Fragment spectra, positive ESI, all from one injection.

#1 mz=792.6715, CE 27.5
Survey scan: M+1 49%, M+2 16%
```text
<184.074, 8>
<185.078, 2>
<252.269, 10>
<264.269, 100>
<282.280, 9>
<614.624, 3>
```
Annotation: Probably HexCer 42:2;O2, C48H91NO8, as [M+H-H2O]+. Confidence 0.81. tR 15.3 min.

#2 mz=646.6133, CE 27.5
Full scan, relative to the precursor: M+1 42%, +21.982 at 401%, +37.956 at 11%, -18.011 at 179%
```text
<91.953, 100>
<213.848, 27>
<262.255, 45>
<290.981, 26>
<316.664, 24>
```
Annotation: Ion formula probably C42H80NO3+. Some main peaks are unassigned, so the spectrum may be mixed. tR 15.3 min.

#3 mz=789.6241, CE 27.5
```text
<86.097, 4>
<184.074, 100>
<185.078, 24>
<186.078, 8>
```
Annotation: Probably PC 36:1, C44H86NO8P, as [M+H]+. The selected precursor is its M+1 isotope peak. Confidence 0.76. The spectrum may be mixed. tR 15.2 min.

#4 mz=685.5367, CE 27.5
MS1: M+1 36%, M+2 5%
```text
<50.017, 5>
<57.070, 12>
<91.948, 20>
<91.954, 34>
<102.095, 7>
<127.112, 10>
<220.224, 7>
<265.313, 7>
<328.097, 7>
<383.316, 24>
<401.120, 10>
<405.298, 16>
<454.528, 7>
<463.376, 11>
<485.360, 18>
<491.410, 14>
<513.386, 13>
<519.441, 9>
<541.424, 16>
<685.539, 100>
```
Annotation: Composition C41H74NaO6+; not identified further. Likely class: Glycerolipids. Another ion of the same compound would help confirm this. Confidence 0.98. tR 15.2 min.

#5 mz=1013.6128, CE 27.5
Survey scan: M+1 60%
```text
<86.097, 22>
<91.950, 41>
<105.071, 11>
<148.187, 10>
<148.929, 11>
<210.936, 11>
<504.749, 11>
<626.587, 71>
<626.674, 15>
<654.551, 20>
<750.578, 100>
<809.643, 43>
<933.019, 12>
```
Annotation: Small ions: 105.071 C8H9+, 86.097 C5H12N+. Often a marker: 86.097 (leucine or isoleucine immonium); isomers are possible. No formula scored well. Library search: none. tR 15.2 min.

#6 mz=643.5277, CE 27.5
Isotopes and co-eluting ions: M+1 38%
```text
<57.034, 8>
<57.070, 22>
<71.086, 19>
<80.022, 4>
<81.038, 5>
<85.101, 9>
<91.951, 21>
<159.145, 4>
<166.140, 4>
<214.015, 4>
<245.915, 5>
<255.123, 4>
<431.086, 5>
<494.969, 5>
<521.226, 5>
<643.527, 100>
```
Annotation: Ion formula probably C39H72NaO5+. Another ion of the same compound would help confirm this. Confidence 0.70. tR 15.1 min.

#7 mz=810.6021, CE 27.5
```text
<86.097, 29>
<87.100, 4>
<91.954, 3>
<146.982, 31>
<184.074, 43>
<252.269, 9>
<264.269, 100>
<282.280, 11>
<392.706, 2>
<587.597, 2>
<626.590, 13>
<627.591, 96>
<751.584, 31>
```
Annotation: Peaks explained: 626.590 C42H76NO2+, 264.269 C18H34N+, 184.074 C5H15NO4P+, 86.097 C5H12N+. Likely formula C46H84NO8P ([M+H]+, ion C46H85NO8P+). Confidence 0.74. The spectrum may be mixed. tR 15.3 min.
Chance of each structure for C46H84NO8P [M+H]+: CCCCCC=CCC=CCC=CCC=CCCCCCC(=O)OC(COC(=O)CCCCCCCCCCCCCCCCC)COP(=O)(O)OCCNC (0.05) | CCCCCC=CCC=CCC=CCC=CCCCC(=O)OC(COC(=O)CCCCCCCCCCCCCCCCCCC)COP(=O)(O)OCCNC (0.04) | other (0.91)

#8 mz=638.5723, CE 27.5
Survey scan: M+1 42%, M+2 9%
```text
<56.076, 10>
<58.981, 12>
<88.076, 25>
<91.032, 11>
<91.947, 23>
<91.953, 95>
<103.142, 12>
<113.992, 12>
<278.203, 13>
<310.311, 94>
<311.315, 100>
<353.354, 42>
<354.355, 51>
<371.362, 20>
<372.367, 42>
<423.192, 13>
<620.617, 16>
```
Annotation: Ion formula probably C39H76NO5+. A better scan would help confirm this. Some main peaks are unassigned, so the spectrum may be mixed. tR 15.1 min.

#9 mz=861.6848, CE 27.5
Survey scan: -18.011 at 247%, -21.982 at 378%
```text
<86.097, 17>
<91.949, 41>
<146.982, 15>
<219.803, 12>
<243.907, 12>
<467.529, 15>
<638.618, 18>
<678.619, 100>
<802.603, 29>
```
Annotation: Probably SM 44:3;O2, C49H95N2O6P, as [M+Na]+. Another ion of the same compound would help confirm this. Confidence 0.75. tR 15.2 min.

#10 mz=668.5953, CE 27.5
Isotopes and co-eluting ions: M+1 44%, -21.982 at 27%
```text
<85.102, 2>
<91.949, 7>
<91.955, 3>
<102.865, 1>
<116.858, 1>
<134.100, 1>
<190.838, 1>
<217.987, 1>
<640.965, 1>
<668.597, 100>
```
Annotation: Likely inorganic or metal-containing ion. Confidence 0.65. tR 15.2 min.

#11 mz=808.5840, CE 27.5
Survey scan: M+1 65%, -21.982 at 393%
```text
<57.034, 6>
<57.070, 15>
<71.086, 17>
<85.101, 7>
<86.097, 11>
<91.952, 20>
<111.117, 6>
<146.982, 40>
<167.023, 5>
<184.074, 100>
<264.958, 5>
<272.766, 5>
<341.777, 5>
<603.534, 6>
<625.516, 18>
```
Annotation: Small ions: 86.097 C5H12N+, 71.086 C5H11+, 57.070 C4H9+. No formula scored well. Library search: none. tR 15.3 min.

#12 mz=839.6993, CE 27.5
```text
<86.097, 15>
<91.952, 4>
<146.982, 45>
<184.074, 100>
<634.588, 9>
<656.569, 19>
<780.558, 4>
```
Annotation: Peaks explained: 634.588 C37H81NO4P+, 184.074 C5H15NO4P+, 86.097 C5H12N+. Likely formula C49H95N2O6P ([M+H]+, ion C49H96N2O6P+). Confidence 0.78. The spectrum may be mixed. tR 15.2 min.

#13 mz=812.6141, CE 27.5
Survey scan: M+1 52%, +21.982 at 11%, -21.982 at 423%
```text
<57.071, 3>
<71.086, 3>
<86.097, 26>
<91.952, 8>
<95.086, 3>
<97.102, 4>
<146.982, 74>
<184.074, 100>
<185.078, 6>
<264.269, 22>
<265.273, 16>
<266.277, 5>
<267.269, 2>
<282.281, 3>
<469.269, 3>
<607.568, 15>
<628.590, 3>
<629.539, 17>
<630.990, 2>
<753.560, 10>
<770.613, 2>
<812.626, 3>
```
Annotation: [M+H]+ of PC 38:3, C46H86NO8P. A better scan would help confirm this. Confidence 0.93. tR 15.3 min.

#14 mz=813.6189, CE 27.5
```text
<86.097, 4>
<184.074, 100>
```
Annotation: [M+H]+ of PC 38:3, C46H86NO8P. The selected precursor is its M+1 isotope peak. Confidence 0.93. The spectrum may be mixed. tR 15.2 min.

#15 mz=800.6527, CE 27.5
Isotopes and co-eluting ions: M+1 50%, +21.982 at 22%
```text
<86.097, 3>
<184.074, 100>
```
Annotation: Probably PC O-38:2, C46H90NO7P, as [M+H]+. Confidence 0.89. tR 15.2 min.

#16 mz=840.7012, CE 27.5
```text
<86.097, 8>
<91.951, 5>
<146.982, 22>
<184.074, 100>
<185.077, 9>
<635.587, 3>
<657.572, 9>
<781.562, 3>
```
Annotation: Probably SM 44:3;O2, C49H95N2O6P, as [M+H]+. The selected precursor is its M+1 isotope peak. Confidence 0.79. The spectrum may be mixed. tR 15.2 min.

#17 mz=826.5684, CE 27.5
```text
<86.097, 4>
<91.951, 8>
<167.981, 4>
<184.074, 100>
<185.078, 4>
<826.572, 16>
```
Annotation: Probably PC 36:1, C44H86NO8P, as [M+K]+. Another ion of the same compound would help confirm this. Confidence 0.81. The spectrum may be mixed. tR 15.2 min.

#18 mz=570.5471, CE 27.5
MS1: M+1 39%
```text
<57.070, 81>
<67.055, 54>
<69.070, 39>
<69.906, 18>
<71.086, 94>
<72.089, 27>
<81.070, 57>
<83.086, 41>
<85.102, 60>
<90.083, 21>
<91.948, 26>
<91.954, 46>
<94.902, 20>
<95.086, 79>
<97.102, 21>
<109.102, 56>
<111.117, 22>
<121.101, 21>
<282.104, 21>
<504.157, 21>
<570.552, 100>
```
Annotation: Ranked ion formulas (unconfirmed): C35H72NO4+ 0.64. If C35H72NO4+: main product ions: 95.086 C7H11+, 85.102 C6H13+, 71.086 C5H11+, 57.070 C4H9+. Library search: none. tR 15.2 min.

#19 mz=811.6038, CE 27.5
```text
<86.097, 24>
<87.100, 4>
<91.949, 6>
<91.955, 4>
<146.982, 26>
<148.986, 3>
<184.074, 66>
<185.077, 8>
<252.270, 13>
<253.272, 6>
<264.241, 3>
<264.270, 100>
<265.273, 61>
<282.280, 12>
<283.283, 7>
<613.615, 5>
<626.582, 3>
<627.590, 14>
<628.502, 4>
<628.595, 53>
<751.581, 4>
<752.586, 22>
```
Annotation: Probably PC 38:4, C46H84NO8P, as [M+H]+. The selected precursor is its M+1 isotope peak. Confidence 0.77. The spectrum may be mixed. tR 15.3 min.

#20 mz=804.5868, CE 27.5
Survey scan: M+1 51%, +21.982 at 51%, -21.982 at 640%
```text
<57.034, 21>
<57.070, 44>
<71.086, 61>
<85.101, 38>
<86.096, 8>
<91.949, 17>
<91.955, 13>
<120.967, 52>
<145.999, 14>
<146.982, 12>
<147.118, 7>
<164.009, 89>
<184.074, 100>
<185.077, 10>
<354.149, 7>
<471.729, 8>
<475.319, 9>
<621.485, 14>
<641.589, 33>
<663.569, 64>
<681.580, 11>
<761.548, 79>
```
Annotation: Losses from the precursor: C2H8NO4P to 663.569. Main product ions: 761.548 C43H79NaO7P+, 164.009 C2H8NNaO4P+, 71.086 C5H11+, 57.070 C4H9+. Ion formula probably C45H84NNaO7P+. Likely class: Glycerophospholipids. Confidence 0.66. tR 15.1 min.

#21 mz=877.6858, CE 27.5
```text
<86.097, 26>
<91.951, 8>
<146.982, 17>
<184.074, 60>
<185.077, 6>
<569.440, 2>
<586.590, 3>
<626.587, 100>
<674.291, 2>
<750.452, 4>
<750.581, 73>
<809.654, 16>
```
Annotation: Probably PC O-44:6, C52H94NO7P, as [M+H]+. The selected precursor is its M+1 isotope peak. Confidence 0.87. The spectrum may be mixed. tR 15.2 min.

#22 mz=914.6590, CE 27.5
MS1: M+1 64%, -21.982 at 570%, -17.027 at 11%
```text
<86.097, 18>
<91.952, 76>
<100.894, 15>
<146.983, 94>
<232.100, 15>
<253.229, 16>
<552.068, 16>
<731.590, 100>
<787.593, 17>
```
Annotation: A weak lead: PC 44:5, C52H94NO8P, [M+Na]+. Another ion of the same compound would help confirm this. Confidence 0.70. tR 15.3 min.

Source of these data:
Acquired on: Thermo Q Exactive Orbitrap
This injection: run type: pooled QC; material: Blood (plasma); chromatography: Reversed phase; Thermo Acclaim C30 (150 x 2.1mm,3um)
Study: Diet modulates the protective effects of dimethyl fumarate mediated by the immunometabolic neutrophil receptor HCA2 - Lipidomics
